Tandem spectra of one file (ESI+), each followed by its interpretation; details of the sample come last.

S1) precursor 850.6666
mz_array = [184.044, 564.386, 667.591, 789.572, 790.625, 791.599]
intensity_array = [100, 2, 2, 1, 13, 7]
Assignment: Best ion formula, uncertain: C50H93NO7P+. This scan alone may not settle the call. tR 22.8 min.

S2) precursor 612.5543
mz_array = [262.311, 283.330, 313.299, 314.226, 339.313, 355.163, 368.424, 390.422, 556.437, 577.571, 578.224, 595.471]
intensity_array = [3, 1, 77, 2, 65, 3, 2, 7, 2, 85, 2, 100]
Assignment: Best ion formula, uncertain: C37H74NO5+. This scan alone may not settle the call. tR 23.1 min.

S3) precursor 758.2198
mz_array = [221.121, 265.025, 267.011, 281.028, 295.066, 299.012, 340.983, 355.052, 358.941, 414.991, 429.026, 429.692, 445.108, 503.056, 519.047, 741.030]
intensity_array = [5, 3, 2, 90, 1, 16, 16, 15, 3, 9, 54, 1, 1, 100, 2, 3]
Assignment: Likely siloxane background ion. This scan alone may not settle the call. tR 22.6 min.

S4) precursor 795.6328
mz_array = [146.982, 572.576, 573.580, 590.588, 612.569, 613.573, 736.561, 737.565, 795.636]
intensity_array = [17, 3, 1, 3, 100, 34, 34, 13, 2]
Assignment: Ion C44H89N2NaO6P+, likely [M+Na]+ of C44H89N2O6P; structure open. tR 22.5 min.
Annotated peaks: m/z 146.982 C2H5NaO4P+ | m/z 736.561 C41H80NNaO6P+ | m/z 795.636 C44H89N2NaO6P+ (precursor)

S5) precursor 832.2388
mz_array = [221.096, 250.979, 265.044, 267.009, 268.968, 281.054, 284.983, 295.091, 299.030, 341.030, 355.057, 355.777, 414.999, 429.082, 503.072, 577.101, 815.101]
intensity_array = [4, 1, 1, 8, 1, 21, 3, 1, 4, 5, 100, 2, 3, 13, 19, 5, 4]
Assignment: Likely siloxane background ion. This scan alone may not settle the call. tR 23.4 min.

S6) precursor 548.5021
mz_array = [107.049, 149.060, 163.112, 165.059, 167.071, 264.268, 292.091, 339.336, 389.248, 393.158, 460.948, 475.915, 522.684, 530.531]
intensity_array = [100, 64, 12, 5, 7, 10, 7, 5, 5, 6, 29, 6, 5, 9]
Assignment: [M+NH4]+ of C35H62O3; probably Irganox 1076, CCCCCCCCCCCCCCCCCCOC(=O)CCc1cc(C(C)(C)C)c(O)c(C(C)(C)C)c1 or a near isomer. Class: Fatty Acyls. This scan alone may not settle the call. tR 23.3 min.
Possible structures for C35H62O3 [M+NH4]+ (probability): Irganox 1076, CCCCCCCCCCCCCCCCCCOC(=O)CCc1cc(C(C)(C)C)c(O)c(C(C)(C)C)c1, p=78% | other, p=22%
Annotated peaks: m/z 107.049 C7H7O+ | m/z 149.060 C9H9O2+ | m/z 163.112 C11H15O+ | m/z 264.268 C18H34N+

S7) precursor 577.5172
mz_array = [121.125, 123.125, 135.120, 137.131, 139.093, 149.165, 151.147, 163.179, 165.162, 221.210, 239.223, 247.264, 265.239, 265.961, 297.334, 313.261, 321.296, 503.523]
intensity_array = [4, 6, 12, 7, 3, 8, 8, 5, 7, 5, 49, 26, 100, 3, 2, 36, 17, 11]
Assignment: Best ion formula, uncertain: C37H69O4+. Some main peaks are unassigned, so the spectrum may be mixed. tR 23.1 min.

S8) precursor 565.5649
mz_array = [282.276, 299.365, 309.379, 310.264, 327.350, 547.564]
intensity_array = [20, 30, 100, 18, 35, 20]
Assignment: The ion is C36H73N2O2+. This scan alone may not settle the call. Some main peaks are unassigned, so the spectrum may be mixed. tR 22.6 min.

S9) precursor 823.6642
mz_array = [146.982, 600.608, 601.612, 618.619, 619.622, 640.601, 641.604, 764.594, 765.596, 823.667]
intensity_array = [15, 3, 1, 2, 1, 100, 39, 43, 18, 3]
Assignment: Ion C46H93N2NaO6P+, likely [M+Na]+ of C46H93N2O6P; structure open. Class: Sphingolipids. tR 23.5 min.
Annotated peaks: m/z 146.982 C2H5NaO4P+ | m/z 764.594 C43H84NNaO6P+ | m/z 823.667 C46H93N2NaO6P+ (precursor)

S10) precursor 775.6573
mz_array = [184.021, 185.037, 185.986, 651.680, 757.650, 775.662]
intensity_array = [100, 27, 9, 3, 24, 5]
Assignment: Best ion formula, uncertain: C44H90N2O6P+. What was isolated is the M+2 isotope of that ion. tR 22.5 min.

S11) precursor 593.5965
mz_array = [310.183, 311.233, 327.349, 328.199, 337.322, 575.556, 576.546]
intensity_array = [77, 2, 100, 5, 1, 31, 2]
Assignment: Best ion formula, uncertain: C38H77N2O2+. Some main peaks are unassigned, so the spectrum may be mixed. tR 23.7 min.

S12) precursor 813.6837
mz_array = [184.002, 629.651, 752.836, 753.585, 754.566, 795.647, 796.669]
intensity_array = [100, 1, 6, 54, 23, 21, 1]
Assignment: Best ion formula, uncertain: C47H94N2O6P+. This scan alone may not settle the call. tR 23.4 min.

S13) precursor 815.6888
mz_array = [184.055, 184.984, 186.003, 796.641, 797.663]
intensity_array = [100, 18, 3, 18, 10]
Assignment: Best ion formula, uncertain: C47H94N2O6P+. What was isolated is the M+2 isotope of that ion. tR 23.0 min.

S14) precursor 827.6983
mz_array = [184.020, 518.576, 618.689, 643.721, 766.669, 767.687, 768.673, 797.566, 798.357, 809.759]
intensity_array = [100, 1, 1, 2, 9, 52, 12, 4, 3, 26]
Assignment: Best ion formula, uncertain: C48H96N2O6P+. This scan alone may not settle the call. tR 23.6 min.

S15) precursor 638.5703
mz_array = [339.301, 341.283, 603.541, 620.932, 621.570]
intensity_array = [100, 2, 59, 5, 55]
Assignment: Best ion formula, uncertain: C39H76NO5+. tR 23.2 min.

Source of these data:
Organism: Homo sapiens
Study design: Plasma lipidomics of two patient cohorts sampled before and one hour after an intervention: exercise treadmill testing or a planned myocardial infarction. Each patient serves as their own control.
Extract: modified Folch chloroform/methanol
Material: plasma
Method: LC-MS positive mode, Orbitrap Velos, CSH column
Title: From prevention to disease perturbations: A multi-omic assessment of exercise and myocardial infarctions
